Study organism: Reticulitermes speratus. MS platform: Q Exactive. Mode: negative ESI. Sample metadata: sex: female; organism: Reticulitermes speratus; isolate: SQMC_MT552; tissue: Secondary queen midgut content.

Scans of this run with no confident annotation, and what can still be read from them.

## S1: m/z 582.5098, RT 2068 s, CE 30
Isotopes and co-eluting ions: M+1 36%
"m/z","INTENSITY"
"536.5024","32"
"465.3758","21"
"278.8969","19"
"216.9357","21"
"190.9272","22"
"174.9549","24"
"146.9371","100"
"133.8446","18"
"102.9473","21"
Best ion formula, uncertain: C35H68NO5-. Much of the strong signal is not assigned to this ion.

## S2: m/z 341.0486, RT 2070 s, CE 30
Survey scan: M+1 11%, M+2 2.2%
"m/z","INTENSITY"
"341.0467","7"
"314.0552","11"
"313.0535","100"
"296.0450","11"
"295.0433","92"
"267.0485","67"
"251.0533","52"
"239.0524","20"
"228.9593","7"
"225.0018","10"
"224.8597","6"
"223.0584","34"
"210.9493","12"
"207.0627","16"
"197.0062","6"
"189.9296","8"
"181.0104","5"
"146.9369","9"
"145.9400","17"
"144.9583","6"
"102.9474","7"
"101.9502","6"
Neutral losses: CH2O2 to 295.0433, C2H2O3 to 267.0485. Ranked ion formulas (unconfirmed): C10H17N2O7S2- (score 0.11, explains 62%).

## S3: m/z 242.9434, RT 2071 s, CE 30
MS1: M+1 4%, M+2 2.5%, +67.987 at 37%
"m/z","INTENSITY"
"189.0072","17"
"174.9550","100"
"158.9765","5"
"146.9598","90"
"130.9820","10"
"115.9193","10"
Likely inorganic or metal-containing ion. Confidence 0.80.
